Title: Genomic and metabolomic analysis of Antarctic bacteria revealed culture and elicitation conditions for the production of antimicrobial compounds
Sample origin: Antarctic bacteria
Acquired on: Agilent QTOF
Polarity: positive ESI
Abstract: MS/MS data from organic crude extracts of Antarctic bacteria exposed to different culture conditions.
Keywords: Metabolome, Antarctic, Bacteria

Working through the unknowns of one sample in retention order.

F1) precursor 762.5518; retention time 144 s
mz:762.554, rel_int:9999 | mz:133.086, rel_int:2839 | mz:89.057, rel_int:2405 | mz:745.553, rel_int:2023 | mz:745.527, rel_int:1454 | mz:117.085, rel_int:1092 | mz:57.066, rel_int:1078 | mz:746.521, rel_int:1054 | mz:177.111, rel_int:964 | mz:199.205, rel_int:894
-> Best ion formula, uncertain: C37H80NO14+. This scan alone may not settle the call.

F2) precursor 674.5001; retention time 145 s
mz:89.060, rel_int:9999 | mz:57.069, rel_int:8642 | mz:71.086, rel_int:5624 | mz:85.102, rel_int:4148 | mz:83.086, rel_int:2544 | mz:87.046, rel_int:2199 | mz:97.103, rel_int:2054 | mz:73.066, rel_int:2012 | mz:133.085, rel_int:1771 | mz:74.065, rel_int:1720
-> Tentatively CCCCCCCCCCCOCCOCCOCCOCCOCCOCCOCCOCCOCCOCCOCCO or a related isomer (C33H68O12, [M+NH4]+). Likely class: Organooxygen compounds. (p = 0.60).
Peaks:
  57.069 C4H9+
  71.086 C5H11+
  73.066 C4H9O+
  83.086 C6H11+
  85.102 C6H13+
  89.060 C4H9O2+
  133.085 C6H13O3+
Candidates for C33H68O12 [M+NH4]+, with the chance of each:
  CCCCCCCCCCCOCCOCCOCCOCCOCCOCCOCCOCCOCCOCCOCCO (0.60)
  something else (0.40)

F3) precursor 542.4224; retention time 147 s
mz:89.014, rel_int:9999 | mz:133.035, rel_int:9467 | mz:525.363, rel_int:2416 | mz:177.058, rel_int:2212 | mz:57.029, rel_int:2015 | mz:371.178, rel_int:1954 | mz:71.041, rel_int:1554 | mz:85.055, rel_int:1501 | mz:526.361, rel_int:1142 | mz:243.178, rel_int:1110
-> Ion formula C27H60NO9+; adduct and structure open. This scan alone may not settle the call. Some main peaks are unassigned, so the spectrum may be mixed.

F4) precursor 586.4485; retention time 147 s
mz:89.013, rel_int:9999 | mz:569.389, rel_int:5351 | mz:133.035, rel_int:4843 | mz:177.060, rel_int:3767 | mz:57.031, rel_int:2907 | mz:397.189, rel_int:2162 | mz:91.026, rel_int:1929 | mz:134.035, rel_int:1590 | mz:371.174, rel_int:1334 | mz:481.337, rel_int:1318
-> Best ion formula, uncertain: C29H64NO10+. This scan alone may not settle the call. Some main peaks are unassigned, so the spectrum may be mixed.

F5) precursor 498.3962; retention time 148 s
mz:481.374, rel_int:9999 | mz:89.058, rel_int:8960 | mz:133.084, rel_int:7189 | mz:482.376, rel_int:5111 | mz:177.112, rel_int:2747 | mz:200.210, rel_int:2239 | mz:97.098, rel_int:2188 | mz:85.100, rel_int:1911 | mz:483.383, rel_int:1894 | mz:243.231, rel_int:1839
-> By mass alone: 89.058 C4H9O2+, 85.100 C6H13+. Possible markers: 89.058 (polyethylene glycol unit). No formula scored well. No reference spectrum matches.

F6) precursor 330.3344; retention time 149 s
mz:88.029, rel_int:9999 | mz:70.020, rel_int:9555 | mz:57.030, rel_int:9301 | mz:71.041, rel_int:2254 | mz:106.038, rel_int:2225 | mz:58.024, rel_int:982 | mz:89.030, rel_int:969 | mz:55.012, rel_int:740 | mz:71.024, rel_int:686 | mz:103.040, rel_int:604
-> Ion formula C20H44NO2+; adduct and structure open. This scan alone may not settle the call. Some main peaks are unassigned, so the spectrum may be mixed.

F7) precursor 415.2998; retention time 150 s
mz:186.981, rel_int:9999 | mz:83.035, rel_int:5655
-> Ion formula C21H44NaO6+; adduct and structure open. This ion alone may not settle the call.

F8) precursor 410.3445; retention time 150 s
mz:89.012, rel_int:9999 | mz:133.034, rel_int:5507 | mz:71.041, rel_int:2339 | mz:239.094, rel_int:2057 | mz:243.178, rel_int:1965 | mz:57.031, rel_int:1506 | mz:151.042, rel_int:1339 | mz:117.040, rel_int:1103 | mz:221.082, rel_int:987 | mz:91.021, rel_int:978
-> Ion formula C21H48NO6+; adduct and structure open. This scan alone may not settle the call.

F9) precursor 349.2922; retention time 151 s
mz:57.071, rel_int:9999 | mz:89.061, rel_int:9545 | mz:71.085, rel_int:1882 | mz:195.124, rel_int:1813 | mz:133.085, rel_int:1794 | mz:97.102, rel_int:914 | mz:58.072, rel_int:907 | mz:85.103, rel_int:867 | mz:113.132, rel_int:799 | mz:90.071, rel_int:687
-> Likely 2-[2-[2-(2-undecoxyethoxy)ethoxy]ethoxy]ethanol, CCCCCCCCCCCOCCOCCOCCOCCO or a close isomer (C19H40O5, [M+H]+). (p = 0.70).
Peaks:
  57.071 C4H9+
  71.085 C5H11+
  97.102 C7H13+
  113.132 C8H17+
Candidates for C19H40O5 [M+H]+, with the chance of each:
  2-[2-[2-(2-undecoxyethoxy)ethoxy]ethoxy]ethanol, CCCCCCCCCCCOCCOCCOCCOCCO (0.70)
  something else (0.30)

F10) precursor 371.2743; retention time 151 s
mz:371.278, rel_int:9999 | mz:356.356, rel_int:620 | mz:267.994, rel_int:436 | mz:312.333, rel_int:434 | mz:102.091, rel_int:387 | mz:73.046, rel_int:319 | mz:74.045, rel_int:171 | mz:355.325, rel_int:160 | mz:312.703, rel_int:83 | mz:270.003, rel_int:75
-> Ion formula C19H40NaO5+; adduct and structure open. This ion alone may not settle the call.

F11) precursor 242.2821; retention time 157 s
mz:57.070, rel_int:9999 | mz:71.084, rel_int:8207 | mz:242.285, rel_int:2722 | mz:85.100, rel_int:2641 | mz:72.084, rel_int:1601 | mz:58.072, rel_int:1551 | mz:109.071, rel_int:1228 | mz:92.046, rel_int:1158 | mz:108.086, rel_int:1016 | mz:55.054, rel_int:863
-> Ion formula C16H36N+; adduct and structure open. Likely class: Organonitrogen compounds. This scan alone may not settle the call. (p = 0.97).
Peaks:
  55.054 C4H7+
  57.070 C4H9+
  71.084 C5H11+
  85.100 C6H13+
  242.285 C16H36N+ (precursor)

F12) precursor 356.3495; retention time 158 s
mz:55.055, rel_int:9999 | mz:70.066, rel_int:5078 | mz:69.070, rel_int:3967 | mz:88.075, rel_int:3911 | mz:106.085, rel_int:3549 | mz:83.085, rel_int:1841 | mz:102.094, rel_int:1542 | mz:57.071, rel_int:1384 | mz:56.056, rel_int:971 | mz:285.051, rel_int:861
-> Tentatively n-oleyldiethanolamine, CCCCCCCCC=CCCCCCCCCN(CCO)CCO or a related isomer (C22H45NO2, [M+H]+). (p = 0.68).
Peaks:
  55.055 C4H7+
  57.071 C4H9+
  69.070 C5H9+
  70.066 C4H8N+
  83.085 C6H11+
  88.075 C4H10NO+
  106.085 C4H12NO2+
Candidates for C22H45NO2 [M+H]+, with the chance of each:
  n-oleyldiethanolamine, CCCCCCCCC=CCCCCCCCCN(CCO)CCO (0.68)
  something else (0.32)

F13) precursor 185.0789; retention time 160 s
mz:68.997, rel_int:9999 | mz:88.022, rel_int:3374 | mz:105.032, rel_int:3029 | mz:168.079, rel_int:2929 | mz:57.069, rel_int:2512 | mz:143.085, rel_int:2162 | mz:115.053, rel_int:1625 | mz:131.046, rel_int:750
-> Ion formula C9H13O4+; adduct and structure open. This scan alone may not settle the call. (p = 0.95).
Peaks:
  57.069 C4H9+
  68.997 C3HO2+
  105.032 C7H5O+ loss of C2H8O3

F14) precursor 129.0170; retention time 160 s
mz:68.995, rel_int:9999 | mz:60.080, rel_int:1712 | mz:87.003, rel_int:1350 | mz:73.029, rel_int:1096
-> Ion formula C5H5O4+; adduct and structure open. This scan alone may not settle the call. Some main peaks are unassigned, so the spectrum may be mixed.

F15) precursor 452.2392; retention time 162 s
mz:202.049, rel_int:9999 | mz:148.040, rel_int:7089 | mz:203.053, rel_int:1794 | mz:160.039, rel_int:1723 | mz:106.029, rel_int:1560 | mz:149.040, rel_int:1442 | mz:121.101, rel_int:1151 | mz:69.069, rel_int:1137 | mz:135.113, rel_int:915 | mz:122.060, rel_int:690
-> Tentatively GERI-BP001, CC(=O)OC1CCC2(C)C3Cc4c(cc(-c5cccnc5)oc4=O)OC3(C)CCC2C1(C)C (C27H33NO5, [M+H]+). (p = 0.60).
Peaks:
  69.069 C5H9+
  106.029 C6H4NO+
  121.101 C9H13+
  122.060 C7H8NO+
  148.040 C8H6NO2+
  160.039 C9H6NO2+
  202.049 C11H8NO3+
Candidates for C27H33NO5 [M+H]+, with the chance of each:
  GERI-BP001, CC(=O)OC1CCC2(C)C3Cc4c(cc(-c5cccnc5)oc4=O)OC3(C)CCC2C1(C)C (0.60)
  COC(=O)C1CCC2(C)C3Cc4c(cc(-c5cccnc5)oc4=O)OC3(C)CCC2C1(C)C (0.04)
  something else (0.36)

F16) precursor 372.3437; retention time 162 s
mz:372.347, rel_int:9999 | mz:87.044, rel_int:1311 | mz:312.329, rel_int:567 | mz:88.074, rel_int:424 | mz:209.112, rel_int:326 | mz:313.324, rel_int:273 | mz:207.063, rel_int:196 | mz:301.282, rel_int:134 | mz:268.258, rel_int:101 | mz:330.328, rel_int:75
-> Best ion formula, uncertain: C22H46NO3+. This scan alone may not settle the call. (p = 0.75).
Peaks:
  87.044 C4H7O2+
  88.074 C4H10NO+
  372.347 C22H46NO3+ (precursor)

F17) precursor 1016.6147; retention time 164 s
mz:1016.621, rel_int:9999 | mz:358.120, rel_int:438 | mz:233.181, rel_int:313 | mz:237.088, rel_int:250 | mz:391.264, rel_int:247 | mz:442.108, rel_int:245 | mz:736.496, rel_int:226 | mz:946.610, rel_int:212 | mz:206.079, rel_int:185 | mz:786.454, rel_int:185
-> Best ion formula, uncertain: C50H87N7NaO13+. This scan alone may not settle the call. (p = 0.69).
Candidates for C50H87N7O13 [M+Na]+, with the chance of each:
  Lipopeptide NO, CC(C)CCCCCCC1CC(=O)NC(CCC(=O)O)C(=O)NC(CC(C)C)C(=O)NC(CC(C)C)C(=O)NC(C(C)C)C(=O)NC(CC(=O)O)C(=O)NC(CC(C)C)C(=O)NC(CC(C)C)C(=O)O1 (0.29)
  CCCCCCCCCC1CC(=O)NC(CCC(=O)O)C(=O)NC(CC(C)C)C(=O)NC(CC(C)C)C(=O)NC(C(C)C)C(=O)NC(CC(=O)O)C(=O)NC(CC(C)C)C(=O)NC(CC(C)C)C(=O)O1 (0.11)
  something else (0.60)

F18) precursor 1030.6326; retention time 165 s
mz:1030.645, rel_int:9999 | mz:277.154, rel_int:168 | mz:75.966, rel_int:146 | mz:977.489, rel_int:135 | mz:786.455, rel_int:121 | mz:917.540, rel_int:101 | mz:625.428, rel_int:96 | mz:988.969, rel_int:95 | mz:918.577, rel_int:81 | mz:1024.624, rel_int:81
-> Tentatively Surfactin A, CC(C)CCCCCCCC1CC(=O)NC(CCC(=O)O)C(=O)NC(CC(C)C)C(=O)NC(CC(C)C)C(=O)NC(C(C)C)C(=O)NC(CC(=O)O)C(=O)NC(CC(C)C)C(=O)NC(CC(C)C)C(=O)O1 or a related isomer (C51H89N7O13, [M+Na]+). This scan alone may not settle the call. (p = 0.53).
Candidates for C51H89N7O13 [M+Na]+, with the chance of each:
  Surfactin A, CC(C)CCCCCCCC1CC(=O)NC(CCC(=O)O)C(=O)NC(CC(C)C)C(=O)NC(CC(C)C)C(=O)NC(C(C)C)C(=O)NC(CC(=O)O)C(=O)NC(CC(C)C)C(=O)NC(CC(C)C)C(=O)O1 (0.53)
  CCC(C)CCCCCCC1CC(=O)NC(CCC(=O)O)C(=O)NC(CC(C)C)C(=O)NC(CC(C)C)C(=O)NC(C(C)C)C(=O)NC(CC(=O)O)C(=O)NC(CC(C)C)C(=O)NC(CC(C)C)C(=O)O1 (0.10)
  something else (0.37)

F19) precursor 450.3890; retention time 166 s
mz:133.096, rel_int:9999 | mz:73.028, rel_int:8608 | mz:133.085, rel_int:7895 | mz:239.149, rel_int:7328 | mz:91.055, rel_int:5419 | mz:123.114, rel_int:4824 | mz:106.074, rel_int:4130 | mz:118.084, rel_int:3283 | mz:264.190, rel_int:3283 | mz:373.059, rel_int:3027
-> By mass alone: 91.055 C7H7+, 73.028 C3H5O2+. Possible markers: 91.055 (benzyl or tropylium). No formula scored well. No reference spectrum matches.

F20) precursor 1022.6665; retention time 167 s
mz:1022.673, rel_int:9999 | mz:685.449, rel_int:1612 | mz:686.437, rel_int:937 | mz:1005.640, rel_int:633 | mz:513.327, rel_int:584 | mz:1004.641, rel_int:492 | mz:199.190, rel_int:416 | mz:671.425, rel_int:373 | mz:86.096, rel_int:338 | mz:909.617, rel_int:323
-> Surfactin, CCCCCCCCCCCC1CC(=O)NC(CCC(=O)O)C(=O)NC(CC(C)C)C(=O)NC(CC(C)C)C(=O)NC(C(C)C)C(=O)NC(CC(=O)O)C(=O)NC(CC(C)C)C(=O)NC(CC(C)C)C(=O)O1 or a close isomer (C52H91N7O13, [M+H]+). Likely class: Peptidomimetics. This scan alone may not settle the call. (p = 0.91).
Peaks:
  86.096 C5H12N+
  199.190 C10H23N4+
  1005.640 C52H89N6O13+ loss of NH3
  1022.673 C52H92N7O13+ (precursor)
Candidates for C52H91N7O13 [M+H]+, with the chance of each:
  Surfactin, CCCCCCCCCCCC1CC(=O)NC(CCC(=O)O)C(=O)NC(CC(C)C)C(=O)NC(CC(C)C)C(=O)NC(C(C)C)C(=O)NC(CC(=O)O)C(=O)NC(CC(C)C)C(=O)NC(CC(C)C)C(=O)O1 (0.24)
  Surfactin B, CC(C)CCCCCCCCC1CC(=O)NC(CCC(=O)O)C(=O)NC(CC(C)C)C(=O)NC(CC(C)C)C(=O)NC(C(C)C)C(=O)NC(CC(=O)O)C(=O)NC(CC(C)C)C(=O)NC(CC(C)C)C(=O)O1 (0.18)
  CCC(C)C1NC(=O)C(CC(C)C)NC(=O)C(CC(=O)O)NC(=O)C(C(C)C)NC(=O)C(CC(C)C)NC(=O)C(CC(C)C)NC(=O)C(CCC(=O)O)NC(=O)CC(CCCCCCCCC(C)C)OC1=O (0.09)
  CC(C)CCCCCCCCCC1CC(=O)NC(CCC(=O)O)C(=O)NC(CC(C)C)C(=O)NC(CC(C)C)C(=O)NC(C(C)C)C(=O)NC(CC(=O)O)C(=O)NC(CC(C)C)C(=O)NC(C(C)C)C(=O)O1 (0.05)
  something else (0.44)

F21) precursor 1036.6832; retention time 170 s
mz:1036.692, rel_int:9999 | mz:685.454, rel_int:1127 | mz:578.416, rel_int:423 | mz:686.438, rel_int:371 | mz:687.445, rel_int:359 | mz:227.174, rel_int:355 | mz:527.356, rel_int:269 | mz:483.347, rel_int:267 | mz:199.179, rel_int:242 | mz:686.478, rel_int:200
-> Likely formula C53H93N7O13 ([M+H]+, ion C53H94N7O13+). Likely class: Peptidomimetics. (p = 0.74).
Peaks:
  199.179 C11H23N2O+
  227.174 C12H23N2O2+
  1036.692 C53H94N7O13+ (precursor)

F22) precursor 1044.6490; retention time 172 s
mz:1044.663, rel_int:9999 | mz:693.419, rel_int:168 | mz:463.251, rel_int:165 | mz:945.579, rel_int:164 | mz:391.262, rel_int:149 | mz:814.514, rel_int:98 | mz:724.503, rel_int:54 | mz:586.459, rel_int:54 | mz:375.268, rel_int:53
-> Tentatively Surfactin B, CC(C)CCCCCCCCC1CC(=O)NC(CCC(=O)O)C(=O)NC(CC(C)C)C(=O)NC(CC(C)C)C(=O)NC(C(C)C)C(=O)NC(CC(=O)O)C(=O)NC(CC(C)C)C(=O)NC(CC(C)C)C(=O)O1 or a related isomer (C52H91N7O13, [M+Na]+). (p = 0.61).
Candidates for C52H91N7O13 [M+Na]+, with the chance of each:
  Surfactin B, CC(C)CCCCCCCCC1CC(=O)NC(CCC(=O)O)C(=O)NC(CC(C)C)C(=O)NC(CC(C)C)C(=O)NC(C(C)C)C(=O)NC(CC(=O)O)C(=O)NC(CC(C)C)C(=O)NC(CC(C)C)C(=O)O1 (0.11)
  Surfactin, CCCCCCCCCCCC1CC(=O)NC(CCC(=O)O)C(=O)NC(CC(C)C)C(=O)NC(CC(C)C)C(=O)NC(C(C)C)C(=O)NC(CC(=O)O)C(=O)NC(CC(C)C)C(=O)NC(CC(C)C)C(=O)O1 (0.04)
  something else (0.85)

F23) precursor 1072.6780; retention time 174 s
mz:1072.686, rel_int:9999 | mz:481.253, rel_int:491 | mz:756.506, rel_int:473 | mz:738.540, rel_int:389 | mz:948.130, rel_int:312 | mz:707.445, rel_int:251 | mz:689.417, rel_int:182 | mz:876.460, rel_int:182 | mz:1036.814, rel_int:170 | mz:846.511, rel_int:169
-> Likely Surfactin D, CC(C)CCCCCCCCCCC1CC(=O)NC(CCC(=O)O)C(=O)NC(CC(C)C)C(=O)NC(CC(C)C)C(=O)NC(C(C)C)C(=O)NC(CC(=O)O)C(=O)NC(CC(C)C)C(=O)NC(CC(C)C)C(=O)O1 or a close isomer (C54H95N7O13, [M+Na]+). This scan alone may not settle the call. (p = 0.75).
Peaks:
  876.460 C40H67N7NaO13+
  1072.686 C54H95N7NaO13+ (precursor)
Candidates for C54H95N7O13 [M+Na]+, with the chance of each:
  Surfactin D, CC(C)CCCCCCCCCCC1CC(=O)NC(CCC(=O)O)C(=O)NC(CC(C)C)C(=O)NC(CC(C)C)C(=O)NC(C(C)C)C(=O)NC(CC(=O)O)C(=O)NC(CC(C)C)C(=O)NC(CC(C)C)C(=O)O1 (0.29)
  CCCC1NC(=O)C(CCC(=O)O)NC(=O)CC(CCCCCCCCCCCC(C)C)OC(=O)C(C(C)C)NC(=O)C(CC(C)C)NC(=O)C(CC(=O)O)NC(=O)C(CC(C)C)NC(=O)C(CC(C)C)NC1=O (0.04)
  CCCCCCCCCCCCCC1CC(=O)NC(CCC(=O)O)C(=O)NC(CC(C)C)C(=O)NC(CC(C)C)C(=O)NC(CC(C)C)C(=O)NC(CC(=O)O)C(=O)NC(CC(C)C)C(=O)NC(C(C)C)C(=O)O1 (0.04)
  something else (0.63)

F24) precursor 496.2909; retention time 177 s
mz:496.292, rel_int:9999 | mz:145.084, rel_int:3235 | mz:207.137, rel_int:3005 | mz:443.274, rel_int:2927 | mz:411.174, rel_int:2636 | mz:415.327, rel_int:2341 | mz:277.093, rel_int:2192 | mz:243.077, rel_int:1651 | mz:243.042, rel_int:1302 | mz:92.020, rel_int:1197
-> Best ion formula, uncertain: C28H44NNaO3P+. This ion alone may not settle the call.

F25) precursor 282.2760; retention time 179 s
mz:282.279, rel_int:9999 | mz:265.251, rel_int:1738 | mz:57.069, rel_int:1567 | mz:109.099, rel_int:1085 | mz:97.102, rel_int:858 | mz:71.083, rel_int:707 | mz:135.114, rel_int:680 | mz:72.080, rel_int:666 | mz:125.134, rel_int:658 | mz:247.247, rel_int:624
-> Best ion formula, uncertain: C18H36NO+.

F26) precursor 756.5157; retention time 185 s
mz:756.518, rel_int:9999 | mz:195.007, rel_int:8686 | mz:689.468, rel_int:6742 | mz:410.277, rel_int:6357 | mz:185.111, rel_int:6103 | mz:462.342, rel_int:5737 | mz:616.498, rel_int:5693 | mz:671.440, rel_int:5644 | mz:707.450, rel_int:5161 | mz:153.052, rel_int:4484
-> Likely the lipid PE 36:4;O (C41H74NO9P, [M+H]+). (p = 0.74).
Peaks:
  671.440 C40H64O6P+ loss of CH11NO3
  689.468 C37H70O9P+ loss of C4H5N
  756.518 C41H75NO9P+ (precursor)

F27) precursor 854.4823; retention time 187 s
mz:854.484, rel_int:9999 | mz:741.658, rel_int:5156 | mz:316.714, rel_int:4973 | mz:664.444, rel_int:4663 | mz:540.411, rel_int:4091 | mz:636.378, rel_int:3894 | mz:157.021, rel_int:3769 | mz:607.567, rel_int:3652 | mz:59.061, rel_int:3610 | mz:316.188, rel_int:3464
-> By mass alone: 59.061 C2H7N2+. No formula scored well. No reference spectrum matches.

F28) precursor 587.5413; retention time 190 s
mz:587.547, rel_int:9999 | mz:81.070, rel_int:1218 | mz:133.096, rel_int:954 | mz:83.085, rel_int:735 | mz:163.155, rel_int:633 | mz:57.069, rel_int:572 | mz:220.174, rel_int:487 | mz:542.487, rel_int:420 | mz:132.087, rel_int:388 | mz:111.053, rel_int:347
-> Tentatively N-[2-(hexadecanoylamino)ethyl]octadecanamide, CCCCCCCCCCCCCCCCCC(=O)NCCNC(=O)CCCCCCCCCCCCCCC or a related isomer (C36H72N2O2, [M+Na]+). This ion alone may not settle the call. (p = 0.67).
Peaks:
  57.069 C4H9+
  81.070 C6H9+
  83.085 C6H11+
  111.053 C3H8N2NaO+
  133.096 C5H13N2O2+
  542.487 C34H65NNaO2+ loss of C2H7N
  587.547 C36H72N2NaO2+ (precursor)

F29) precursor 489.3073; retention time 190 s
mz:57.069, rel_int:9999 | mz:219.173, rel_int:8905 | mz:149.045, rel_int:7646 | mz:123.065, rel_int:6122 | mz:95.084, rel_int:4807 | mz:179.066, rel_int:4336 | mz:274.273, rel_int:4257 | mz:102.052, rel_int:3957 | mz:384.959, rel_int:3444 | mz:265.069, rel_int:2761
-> By mass alone: 57.069 C4H9+. No formula scored well. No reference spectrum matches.

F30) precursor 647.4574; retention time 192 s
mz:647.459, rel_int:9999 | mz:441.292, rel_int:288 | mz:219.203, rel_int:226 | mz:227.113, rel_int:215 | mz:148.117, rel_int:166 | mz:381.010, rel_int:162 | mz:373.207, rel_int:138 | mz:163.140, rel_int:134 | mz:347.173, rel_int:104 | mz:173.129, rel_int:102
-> Ion formula C42H64O3P+; adduct and structure open. This scan alone may not settle the call.

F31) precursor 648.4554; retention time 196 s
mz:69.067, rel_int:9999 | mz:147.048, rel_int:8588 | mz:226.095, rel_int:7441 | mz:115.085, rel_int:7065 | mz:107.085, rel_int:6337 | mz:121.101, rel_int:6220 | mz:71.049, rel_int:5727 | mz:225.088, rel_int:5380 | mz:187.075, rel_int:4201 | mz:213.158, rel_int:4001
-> Best ion formula, uncertain: C34H67NO8P+. This scan alone may not settle the call. (p = 0.72).
Peaks:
  71.049 C4H7O+
  107.085 C8H11+
  121.101 C9H13+
  187.075 C12H11O2+
Candidates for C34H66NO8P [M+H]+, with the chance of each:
  CCCCCCCCC=CCCCCCCCCCCCC(=O)NCCOP(=O)(O)OCC(O)COC(=O)CCCCCC (0.29)
  something else (0.71)

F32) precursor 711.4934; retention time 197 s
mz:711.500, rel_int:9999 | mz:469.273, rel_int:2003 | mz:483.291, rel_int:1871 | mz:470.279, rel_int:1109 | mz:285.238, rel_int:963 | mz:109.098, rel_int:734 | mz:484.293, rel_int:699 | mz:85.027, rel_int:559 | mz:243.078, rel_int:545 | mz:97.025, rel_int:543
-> Best ion formula, uncertain: C42H67N2O7+. This ion alone may not settle the call.

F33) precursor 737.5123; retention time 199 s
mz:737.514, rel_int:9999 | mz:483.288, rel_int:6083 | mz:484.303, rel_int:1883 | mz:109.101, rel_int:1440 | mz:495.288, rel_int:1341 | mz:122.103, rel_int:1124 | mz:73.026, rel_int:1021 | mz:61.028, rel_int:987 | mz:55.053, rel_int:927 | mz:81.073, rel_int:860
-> By mass alone: 61.028 C2H5O2+, 55.053 C4H7+. No formula scored well. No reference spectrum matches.

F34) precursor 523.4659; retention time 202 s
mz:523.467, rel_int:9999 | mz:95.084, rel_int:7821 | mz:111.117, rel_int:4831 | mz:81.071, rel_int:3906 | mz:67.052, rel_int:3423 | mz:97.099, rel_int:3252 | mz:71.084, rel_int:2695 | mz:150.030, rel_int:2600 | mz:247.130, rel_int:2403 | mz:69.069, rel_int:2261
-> Ion formula C33H63O4+; adduct and structure open. This scan alone may not settle the call. Some main peaks are unassigned, so the spectrum may be mixed.
